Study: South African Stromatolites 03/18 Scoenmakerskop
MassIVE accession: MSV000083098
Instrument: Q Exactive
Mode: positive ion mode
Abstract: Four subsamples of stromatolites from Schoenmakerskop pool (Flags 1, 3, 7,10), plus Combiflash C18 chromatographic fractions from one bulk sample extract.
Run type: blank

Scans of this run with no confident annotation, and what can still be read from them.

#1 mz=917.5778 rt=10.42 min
465.228 <32>  479.245 <70>  493.261 <32>  519.239 <27>  537.251 <59>[C32H33N4O4+]  547.234 <40>  551.266 <1000>[C33H35N4O4+]  552.275 <187>  579.260 <28>  607.254 <34>  639.283 <197>[C36H39N4O7+]  830.567 <43>  917.570 <121>[C56H77N4O7+ precursor]
Call: Ion formula probably C56H77N4O7+. (p = 0.68).
Candidates for C56H76N4O7 [M+H]+, with the chance of each: C=Cc1c(C)c2cc3nc(c4c5nc(cc6[nH]c(cc1[nH]2)c(C)c6CC)C(C)=C5C(=O)OC4(OC)C(=O)OC)C(CCC(=O)OCC=C(C)CCCC(C)CCCC(C)CCCC(C)C)C3C 9%; C=Cc1c2[nH]c(c1C)C=C1N=C(C(=C(O)C(=O)OC)C3=NC(=CC4=NC(=C2)C(C)=C4CC)C(C)=C3C(=O)OC)C(CCC(=O)OCC=C(C)CCCC(C)CCCC(C)CCCC(C)C)C1C 6%; other 85%

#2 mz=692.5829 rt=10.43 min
81.070 <26>  83.086 <24>  85.101 <25>  91.902 <39>  91.907 <46>  95.085 <48>[C7H11+]  129.925 <24>  184.074 <77>  392.352 <30>  419.938 <25>  537.486 <27>  551.504 <137>  605.511 <1000>  618.543 <435>  674.660 <23>  692.582 <432>[C40H79NNaO6+ precursor]
Call: Ion formula probably C40H79NNaO6+. This ion alone may not settle the call. (p = 0.52)

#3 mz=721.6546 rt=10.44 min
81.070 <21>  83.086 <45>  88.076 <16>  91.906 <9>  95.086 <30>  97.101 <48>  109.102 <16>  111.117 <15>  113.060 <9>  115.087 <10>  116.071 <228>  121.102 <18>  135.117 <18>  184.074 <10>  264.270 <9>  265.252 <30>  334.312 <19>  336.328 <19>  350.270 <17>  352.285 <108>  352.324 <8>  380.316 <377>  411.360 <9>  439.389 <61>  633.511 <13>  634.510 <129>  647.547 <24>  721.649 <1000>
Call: Low-mass fragments fit 116.071 C5H10NO2+, 97.101 C7H13+, 95.086 C7H11+, 83.086 C6H11+, 81.070 C6H9+.

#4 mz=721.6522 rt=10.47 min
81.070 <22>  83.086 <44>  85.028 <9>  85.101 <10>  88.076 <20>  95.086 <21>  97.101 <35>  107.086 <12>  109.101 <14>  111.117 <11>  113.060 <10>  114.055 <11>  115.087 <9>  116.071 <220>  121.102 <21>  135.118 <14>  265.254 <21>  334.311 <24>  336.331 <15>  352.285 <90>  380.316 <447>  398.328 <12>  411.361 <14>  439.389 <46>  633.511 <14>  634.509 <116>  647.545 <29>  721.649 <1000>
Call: Low-mass fragments fit 116.071 C5H10NO2+, 97.101 C7H13+, 83.086 C6H11+.

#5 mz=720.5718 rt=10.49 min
81.070 <25>  85.028 <45>[C4H5O2+]  91.904 <42>  113.059 <70>[C6H9O2+]  115.086 <36>  184.074 <87>  273.871 <20>  284.037 <21>  355.283 <31>  377.266 <96>[C21H38NaO4+]  391.280 <47>[C22H40NaO4+]  576.825 <20>  633.507 <1000>  646.538 <241>  706.212 <22>  720.572 <660>[C41H79NNaO7+ precursor]
Call: Ion formula probably C41H79NNaO7+.

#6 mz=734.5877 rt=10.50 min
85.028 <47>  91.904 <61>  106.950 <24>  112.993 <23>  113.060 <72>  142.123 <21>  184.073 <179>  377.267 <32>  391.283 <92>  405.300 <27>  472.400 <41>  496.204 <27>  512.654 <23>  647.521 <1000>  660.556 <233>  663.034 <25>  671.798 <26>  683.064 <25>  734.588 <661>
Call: Candidate ion formulas, none certain: C42H81NNaO7+ (71% of fragment height).

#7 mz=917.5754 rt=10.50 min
465.229 <26>  479.242 <55>  493.257 <47>  502.237 <23>  537.247 <49>  547.237 <35>  551.266 <1000>[C33H35N4O4+]  552.273 <213>  607.258 <43>[C35H35N4O6+]  639.281 <212>[C36H39N4O7+]  830.570 <39>  899.123 <22>  917.570 <148>[C56H77N4O7+ precursor]
Call: Ion formula probably C56H77N4O7+. (p = 0.68).
Candidates for C56H76N4O7 [M+H]+, with the chance of each: C=Cc1c(C)c2cc3nc(c4c5nc(cc6[nH]c(cc1[nH]2)c(C)c6CC)C(C)=C5C(=O)OC4(OC)C(=O)OC)C(CCC(=O)OCC=C(C)CCCC(C)CCCC(C)CCCC(C)C)C3C 9%; C=Cc1c2[nH]c(c1C)C=C1N=C(C(=C(O)C(=O)OC)C3=NC(=CC4=NC(=C2)C(C)=C4CC)C(C)=C3C(=O)OC)C(CCC(=O)OCC=C(C)CCCC(C)CCCC(C)CCCC(C)C)C1C 6%; other 85%

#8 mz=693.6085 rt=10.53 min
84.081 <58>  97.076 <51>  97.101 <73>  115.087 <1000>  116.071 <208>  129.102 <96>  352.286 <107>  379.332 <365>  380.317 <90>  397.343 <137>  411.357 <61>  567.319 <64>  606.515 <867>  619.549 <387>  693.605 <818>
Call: Low-mass fragments fit 116.071 C5H10NO2+, 115.087 C5H11N2O+, 97.101 C7H13+, 97.076 C5H9N2+, 84.081 C5H10N+.

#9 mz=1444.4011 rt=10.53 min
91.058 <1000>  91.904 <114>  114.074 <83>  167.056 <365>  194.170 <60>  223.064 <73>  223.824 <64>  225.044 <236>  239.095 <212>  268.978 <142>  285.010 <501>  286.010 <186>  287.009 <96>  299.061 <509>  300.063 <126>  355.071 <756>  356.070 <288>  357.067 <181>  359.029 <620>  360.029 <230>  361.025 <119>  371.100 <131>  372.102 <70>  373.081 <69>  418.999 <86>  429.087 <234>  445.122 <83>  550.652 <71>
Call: Reads as siloxane background ion. (p = 0.95)

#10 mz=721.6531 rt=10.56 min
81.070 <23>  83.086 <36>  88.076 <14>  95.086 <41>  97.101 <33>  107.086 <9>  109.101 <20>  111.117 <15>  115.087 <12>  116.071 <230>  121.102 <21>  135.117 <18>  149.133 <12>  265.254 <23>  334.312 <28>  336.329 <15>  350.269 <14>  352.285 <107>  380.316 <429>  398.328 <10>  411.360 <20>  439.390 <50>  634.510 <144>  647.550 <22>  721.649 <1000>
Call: Low-mass fragments fit 121.102 C9H13+, 116.071 C5H10NO2+, 97.101 C7H13+, 95.086 C7H11+, 83.086 C6H11+, 81.070 C6H9+.

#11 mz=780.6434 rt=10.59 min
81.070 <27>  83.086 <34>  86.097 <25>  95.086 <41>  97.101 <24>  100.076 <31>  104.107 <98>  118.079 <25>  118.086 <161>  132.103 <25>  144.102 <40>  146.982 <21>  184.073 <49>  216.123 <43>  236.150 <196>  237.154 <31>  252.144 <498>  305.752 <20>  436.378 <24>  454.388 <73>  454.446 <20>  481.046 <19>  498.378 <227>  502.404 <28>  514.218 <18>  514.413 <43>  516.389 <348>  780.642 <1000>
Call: Low-mass fragments fit 118.086 C5H12NO2+, 104.107 C5H14NO+, 95.086 C7H11+, 83.086 C6H11+, 81.070 C6H9+.

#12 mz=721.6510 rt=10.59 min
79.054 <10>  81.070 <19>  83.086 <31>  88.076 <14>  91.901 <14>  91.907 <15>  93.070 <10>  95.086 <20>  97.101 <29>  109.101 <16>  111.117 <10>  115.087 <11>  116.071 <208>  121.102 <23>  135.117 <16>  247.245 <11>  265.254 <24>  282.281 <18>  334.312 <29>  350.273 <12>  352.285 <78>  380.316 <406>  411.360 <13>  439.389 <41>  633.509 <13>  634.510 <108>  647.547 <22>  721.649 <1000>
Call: Low-mass fragments fit 121.102 C9H13+, 116.071 C5H10NO2+, 97.101 C7H13+, 95.086 C7H11+, 83.086 C6H11+.

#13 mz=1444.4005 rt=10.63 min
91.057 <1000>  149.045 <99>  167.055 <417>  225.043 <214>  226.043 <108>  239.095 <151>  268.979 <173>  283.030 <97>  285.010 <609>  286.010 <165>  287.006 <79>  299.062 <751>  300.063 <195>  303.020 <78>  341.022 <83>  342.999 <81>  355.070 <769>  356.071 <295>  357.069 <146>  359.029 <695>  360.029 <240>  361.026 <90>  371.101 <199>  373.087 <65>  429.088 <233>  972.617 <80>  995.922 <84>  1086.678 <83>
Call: Reads as siloxane background ion. (p = 0.95)

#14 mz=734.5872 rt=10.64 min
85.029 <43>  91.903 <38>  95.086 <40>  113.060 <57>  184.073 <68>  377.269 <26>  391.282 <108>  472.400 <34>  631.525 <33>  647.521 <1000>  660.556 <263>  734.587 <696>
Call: Candidate ion formulas, none certain: C42H81NNaO7+ (94% of fragment height).

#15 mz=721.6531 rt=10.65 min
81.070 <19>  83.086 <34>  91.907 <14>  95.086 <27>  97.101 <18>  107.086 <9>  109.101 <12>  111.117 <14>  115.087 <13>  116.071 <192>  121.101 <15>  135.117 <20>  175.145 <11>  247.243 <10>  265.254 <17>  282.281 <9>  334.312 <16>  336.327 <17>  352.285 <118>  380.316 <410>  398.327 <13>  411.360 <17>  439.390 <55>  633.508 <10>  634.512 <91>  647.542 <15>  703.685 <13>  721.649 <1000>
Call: Low-mass fragments fit 116.071 C5H10NO2+, 95.086 C7H11+, 83.086 C6H11+.

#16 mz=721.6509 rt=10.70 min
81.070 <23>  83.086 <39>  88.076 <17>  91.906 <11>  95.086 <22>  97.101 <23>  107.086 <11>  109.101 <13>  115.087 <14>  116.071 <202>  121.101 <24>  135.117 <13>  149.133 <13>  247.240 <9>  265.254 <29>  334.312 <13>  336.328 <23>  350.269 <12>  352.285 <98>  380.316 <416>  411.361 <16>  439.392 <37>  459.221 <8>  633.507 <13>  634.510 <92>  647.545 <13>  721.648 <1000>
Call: Low-mass fragments fit 121.101 C9H13+, 116.071 C5H10NO2+, 97.101 C7H13+, 95.086 C7H11+, 83.086 C6H11+, 81.070 C6H9+.

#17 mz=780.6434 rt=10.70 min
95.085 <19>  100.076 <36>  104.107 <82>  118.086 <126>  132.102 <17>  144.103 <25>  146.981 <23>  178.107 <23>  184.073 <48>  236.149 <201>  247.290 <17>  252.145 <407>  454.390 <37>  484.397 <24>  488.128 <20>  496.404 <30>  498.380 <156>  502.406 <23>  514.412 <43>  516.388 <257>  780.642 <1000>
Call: Low-mass fragments fit 118.086 C5H12NO2+, 104.107 C5H14NO+.

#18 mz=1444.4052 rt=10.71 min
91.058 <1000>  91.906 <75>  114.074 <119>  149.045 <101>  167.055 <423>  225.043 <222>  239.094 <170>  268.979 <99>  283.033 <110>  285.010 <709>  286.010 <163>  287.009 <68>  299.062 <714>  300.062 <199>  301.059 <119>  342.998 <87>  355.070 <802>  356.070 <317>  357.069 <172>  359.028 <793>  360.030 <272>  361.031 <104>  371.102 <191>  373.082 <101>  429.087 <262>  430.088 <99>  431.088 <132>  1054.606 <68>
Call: Reads as siloxane background ion. (p = 0.95)

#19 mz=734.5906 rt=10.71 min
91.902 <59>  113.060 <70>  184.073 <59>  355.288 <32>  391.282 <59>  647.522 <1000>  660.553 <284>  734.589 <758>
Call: Candidate ion formulas, none certain: C42H81NNaO7+ (91% of fragment height).
